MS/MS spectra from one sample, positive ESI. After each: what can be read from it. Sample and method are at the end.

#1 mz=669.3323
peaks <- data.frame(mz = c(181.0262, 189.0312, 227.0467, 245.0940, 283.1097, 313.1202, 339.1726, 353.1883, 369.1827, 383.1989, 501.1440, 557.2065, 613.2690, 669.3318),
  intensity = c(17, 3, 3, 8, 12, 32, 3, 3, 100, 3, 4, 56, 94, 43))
Candidate ion formulas, none certain: C41H46N2NaO5+ (score 0.11, explains 100%). Neutral losses: C4H8 to 613.2690. Retention 1311 s.

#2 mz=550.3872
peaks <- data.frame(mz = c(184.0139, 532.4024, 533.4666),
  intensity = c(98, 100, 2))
Best ion formula, uncertain: C28H57NO7P+. Retention 1313 s.

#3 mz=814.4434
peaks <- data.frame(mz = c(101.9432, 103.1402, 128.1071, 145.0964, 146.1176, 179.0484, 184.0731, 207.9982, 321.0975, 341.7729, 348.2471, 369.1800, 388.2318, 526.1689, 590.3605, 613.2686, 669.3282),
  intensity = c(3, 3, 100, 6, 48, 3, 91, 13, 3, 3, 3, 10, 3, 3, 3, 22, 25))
Small ions: 146.1176 C7H16NO2+, 145.0964 C6H13N2O2+, 128.1071 C7H14NO+. Retention 1323 s.

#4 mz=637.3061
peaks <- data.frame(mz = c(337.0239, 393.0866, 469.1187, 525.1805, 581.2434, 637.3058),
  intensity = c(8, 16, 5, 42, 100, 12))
Candidate ion formulas, none certain: C29H49O15+ (score 0.73, explains 95%). The first would be C29H48O15 as [M+H]+. Assuming C29H49O15+: main product ions: 581.2434 C25H41O15+, 525.1805 C21H33O15+, 469.1187 C17H25O15+, 393.0866 C11H21O15+, 337.0239 C7H13O15+. Neutral losses: C4H8 to 581.2434. Retention 1330 s.

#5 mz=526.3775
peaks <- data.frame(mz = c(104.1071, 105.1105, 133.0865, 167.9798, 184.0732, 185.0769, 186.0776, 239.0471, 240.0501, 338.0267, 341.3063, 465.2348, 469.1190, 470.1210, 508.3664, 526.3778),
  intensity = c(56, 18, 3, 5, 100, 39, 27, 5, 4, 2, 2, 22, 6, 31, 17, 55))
The ion is C26H55NO7P+. Likely class: Glycerophospholipids. What was isolated is the M+2 isotope of that ion. (p = 0.91). Retention 1345 s.

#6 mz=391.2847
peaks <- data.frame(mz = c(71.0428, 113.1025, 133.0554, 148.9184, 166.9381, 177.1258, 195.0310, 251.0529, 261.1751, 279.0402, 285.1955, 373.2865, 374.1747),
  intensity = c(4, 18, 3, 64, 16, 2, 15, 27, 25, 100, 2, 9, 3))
Best ion formula, uncertain: C24H39O4+. This scan alone may not settle the call. Much of the strong signal is not assigned to this ion. Retention 1357 s.

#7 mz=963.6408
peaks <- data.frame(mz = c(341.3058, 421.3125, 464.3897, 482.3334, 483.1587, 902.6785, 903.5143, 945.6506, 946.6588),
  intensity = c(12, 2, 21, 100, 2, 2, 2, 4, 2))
The ion is C46H97N2O14P2+. This scan alone may not settle the call. (p = 0.94). Retention 1359 s.
Assigned peaks: 341.3058: C21H41O3+; 464.3897: C32H50NO+

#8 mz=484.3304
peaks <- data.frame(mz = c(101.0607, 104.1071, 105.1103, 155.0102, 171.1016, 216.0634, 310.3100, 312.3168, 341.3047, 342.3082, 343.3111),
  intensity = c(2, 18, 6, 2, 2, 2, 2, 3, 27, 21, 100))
Neutral losses: C2H8NO4P to 343.3111. Small ions: 104.1071 C5H14NO+. Possible markers: 104.1071 (choline). Retention 1359 s.

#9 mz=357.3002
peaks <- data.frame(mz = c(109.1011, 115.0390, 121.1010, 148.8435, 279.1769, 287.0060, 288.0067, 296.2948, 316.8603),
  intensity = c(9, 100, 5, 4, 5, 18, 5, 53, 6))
Ion C21H41O4+, likely [M+H]+ of C21H40O4; structure open. This scan alone may not settle the call. (p = 0.89). Retention 1360 s.
Structure candidates for C21H40O4 [M+H]+, most likely first: 5-hexadecoxy-5-oxopentanoic acid, CCCCCCCCCCCCCCCCOC(=O)CCCC(=O)O (7%); none of these (93%)
Assigned peaks: 109.1011: C8H13+; 115.0390: C5H7O3+; 121.1010: C9H13+

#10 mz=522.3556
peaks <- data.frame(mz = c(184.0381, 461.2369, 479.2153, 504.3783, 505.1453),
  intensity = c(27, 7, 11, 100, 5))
The ion is C26H53NO7P+. This scan alone may not settle the call. Much of the strong signal is not assigned to this ion. Retention 1362 s.

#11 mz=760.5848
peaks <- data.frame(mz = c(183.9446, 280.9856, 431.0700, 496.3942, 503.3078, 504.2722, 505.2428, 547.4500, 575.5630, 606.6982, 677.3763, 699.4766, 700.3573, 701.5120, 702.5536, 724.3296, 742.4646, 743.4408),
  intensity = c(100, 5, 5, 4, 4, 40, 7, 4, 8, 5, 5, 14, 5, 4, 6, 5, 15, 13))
Best ion formula, uncertain: C42H83NO8P+. Much of the strong signal is not assigned to this ion. Retention 1364 s.

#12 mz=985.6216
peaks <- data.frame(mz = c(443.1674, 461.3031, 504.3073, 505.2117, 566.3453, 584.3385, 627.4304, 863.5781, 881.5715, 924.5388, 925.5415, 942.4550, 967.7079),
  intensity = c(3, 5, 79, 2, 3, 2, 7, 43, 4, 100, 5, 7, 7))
Best ion formula, uncertain: C46H96N2NaO14P2+. Another ion of the same compound would help confirm this. (p = 0.84). Retention 1367 s.

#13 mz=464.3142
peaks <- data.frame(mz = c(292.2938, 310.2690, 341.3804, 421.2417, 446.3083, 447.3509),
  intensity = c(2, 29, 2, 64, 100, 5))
The ion is C23H47NO6P+. This scan alone may not settle the call. Retention 1374 s.

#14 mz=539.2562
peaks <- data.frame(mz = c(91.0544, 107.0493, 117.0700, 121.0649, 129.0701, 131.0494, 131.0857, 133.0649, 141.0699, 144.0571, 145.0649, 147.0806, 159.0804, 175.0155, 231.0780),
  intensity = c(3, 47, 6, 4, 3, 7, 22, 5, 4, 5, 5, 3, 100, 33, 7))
Candidate ion formulas, none certain: C31H40O6P+ (score 0.43, explains 98%). Small ions: 131.0857 C10H11+, 117.0700 C9H9+, 107.0493 C7H7O+. Retention 1376 s.

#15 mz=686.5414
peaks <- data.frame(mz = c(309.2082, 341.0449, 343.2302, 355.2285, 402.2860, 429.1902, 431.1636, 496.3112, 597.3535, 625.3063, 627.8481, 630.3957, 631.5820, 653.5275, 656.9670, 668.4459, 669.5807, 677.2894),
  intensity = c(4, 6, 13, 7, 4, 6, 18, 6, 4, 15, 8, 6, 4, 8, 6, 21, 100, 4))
The ion is C35H76NO11+. This scan alone may not settle the call. Much of the strong signal is not assigned to this ion. Retention 1378 s.

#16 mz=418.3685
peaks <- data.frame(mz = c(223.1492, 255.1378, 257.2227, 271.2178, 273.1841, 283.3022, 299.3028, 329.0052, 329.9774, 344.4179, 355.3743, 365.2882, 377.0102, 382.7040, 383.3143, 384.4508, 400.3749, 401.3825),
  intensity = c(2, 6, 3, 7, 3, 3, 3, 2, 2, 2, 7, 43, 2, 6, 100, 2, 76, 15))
Best ion formula, uncertain: C27H48NO2+. Much of the strong signal is not assigned to this ion. Retention 1380 s.

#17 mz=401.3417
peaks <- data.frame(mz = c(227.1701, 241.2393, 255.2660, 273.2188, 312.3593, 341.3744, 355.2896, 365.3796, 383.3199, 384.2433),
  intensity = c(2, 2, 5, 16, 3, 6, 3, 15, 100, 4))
The ion is C27H45O2+. This scan alone may not settle the call. Much of the strong signal is not assigned to this ion. Retention 1381 s.

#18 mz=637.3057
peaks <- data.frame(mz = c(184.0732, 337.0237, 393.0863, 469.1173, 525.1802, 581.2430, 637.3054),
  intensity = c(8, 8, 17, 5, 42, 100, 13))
Best ion formula, uncertain: C33H51O8P2+. Another ion of the same compound would help confirm this. (p = 0.72). Retention 1391 s.
Assigned peaks: 337.0237: C11H15O8P2+; 393.0863: C15H23O8P2+; 469.1173: C21H27O8P2+; 525.1802: C25H35O8P2+; 581.2430: C29H43O8P2+; 637.3054: C33H51O8P2+ (precursor)

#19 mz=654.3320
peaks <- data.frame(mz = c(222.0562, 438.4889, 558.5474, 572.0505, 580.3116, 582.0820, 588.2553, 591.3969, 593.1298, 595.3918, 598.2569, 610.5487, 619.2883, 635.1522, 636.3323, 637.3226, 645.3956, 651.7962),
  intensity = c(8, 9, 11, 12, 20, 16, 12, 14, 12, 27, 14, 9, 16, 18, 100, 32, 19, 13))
Best ion formula, uncertain: C33H54NO8P2+. This scan alone may not settle the call. Retention 1395 s.

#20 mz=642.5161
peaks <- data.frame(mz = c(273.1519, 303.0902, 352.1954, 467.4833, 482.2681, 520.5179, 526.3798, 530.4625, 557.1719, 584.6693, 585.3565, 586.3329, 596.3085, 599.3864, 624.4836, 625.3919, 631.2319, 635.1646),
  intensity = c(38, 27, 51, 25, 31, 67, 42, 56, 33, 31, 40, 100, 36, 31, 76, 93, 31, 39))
The ion is C33H72NO10+. This scan alone may not settle the call. Retention 1398 s.

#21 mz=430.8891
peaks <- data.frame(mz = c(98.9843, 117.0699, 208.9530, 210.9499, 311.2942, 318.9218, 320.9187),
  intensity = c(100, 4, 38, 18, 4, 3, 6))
Likely inorganic or metal-containing ion. (p = 0.80). Retention 1400 s.

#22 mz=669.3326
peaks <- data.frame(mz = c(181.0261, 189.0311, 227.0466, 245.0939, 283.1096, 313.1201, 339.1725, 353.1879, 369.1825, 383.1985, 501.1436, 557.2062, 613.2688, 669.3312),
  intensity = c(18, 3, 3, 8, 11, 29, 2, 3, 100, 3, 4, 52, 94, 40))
Candidate ion formulas, none certain: C41H46N2NaO5+ (score 0.11, explains 100%). Neutral losses: C4H8 to 613.2688. Retention 1406 s.

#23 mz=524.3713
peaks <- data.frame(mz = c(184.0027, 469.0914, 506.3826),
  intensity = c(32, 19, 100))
The ion is C26H55NO7P+. Retention 1409 s.

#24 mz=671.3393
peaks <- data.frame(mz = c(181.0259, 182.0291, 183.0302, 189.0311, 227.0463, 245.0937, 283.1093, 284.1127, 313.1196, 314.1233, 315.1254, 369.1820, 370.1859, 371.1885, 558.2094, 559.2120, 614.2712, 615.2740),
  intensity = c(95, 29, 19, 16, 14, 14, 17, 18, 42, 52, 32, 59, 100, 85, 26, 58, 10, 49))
Neutral losses: C4H8 to 615.2740. Retention 1414 s.

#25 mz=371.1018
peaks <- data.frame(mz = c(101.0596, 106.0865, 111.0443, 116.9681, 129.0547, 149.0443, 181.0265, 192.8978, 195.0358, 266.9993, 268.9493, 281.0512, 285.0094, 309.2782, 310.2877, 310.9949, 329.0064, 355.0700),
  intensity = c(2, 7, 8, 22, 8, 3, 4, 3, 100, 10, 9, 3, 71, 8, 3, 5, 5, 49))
Likely siloxane background ion. (p = 0.95). Retention 1417 s.

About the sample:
Organism or sample type: Homo sapiens
MS platform: LTQ Orbitrap Velos
Time: 36 h
Extract: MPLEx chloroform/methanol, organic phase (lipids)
Strain: Calu-3
Material: cultured lung cells, lipid extract
Method: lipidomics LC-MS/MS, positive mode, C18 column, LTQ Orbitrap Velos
Treatment: mock infection
Study: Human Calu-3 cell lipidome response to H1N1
Tags: omics, lipidomics, H7N9
MassIVE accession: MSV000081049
